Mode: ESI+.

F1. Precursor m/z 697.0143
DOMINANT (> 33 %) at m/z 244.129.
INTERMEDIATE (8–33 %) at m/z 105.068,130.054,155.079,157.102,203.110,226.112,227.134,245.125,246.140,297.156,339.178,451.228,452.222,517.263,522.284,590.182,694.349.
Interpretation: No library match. Formula: undetermined. Low-mass fragments fit 157.102 C12H13+. Elutes at 3.0 min.

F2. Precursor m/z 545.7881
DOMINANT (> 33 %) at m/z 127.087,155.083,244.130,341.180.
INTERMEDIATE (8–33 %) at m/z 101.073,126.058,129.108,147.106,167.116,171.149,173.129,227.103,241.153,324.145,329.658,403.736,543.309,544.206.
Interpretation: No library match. Formula: undetermined. Low-mass fragments fit 127.087 C6H11N2O+. Elutes at 2.8 min.

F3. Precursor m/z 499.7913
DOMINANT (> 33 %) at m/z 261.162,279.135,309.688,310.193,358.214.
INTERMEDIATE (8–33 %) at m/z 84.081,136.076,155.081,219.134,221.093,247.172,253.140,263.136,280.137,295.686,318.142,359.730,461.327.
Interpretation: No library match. Formula: undetermined. Low-mass fragments fit 84.081 C5H10N+. Often a marker: 84.081 (lysine or pipecolate immonium); isomers are possible. Elutes at 3.2 min.

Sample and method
Organism or sample type: Homo sapiens
Mass spectrometer: maXis
Study design: Cross-sectional and some longitudinal sputum samples from adult patients were profiled by untargeted LC-MS/MS to relate sputum metabolome to disease severity and microbiome. Samples were extracted with ethyl acetate/methanol and with ethanol.
Method: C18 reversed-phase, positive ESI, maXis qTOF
Material: sputum
Title: Cross Sectional CF Sputum Samples
Keywords: cystic fibrosis, sputum
Accession: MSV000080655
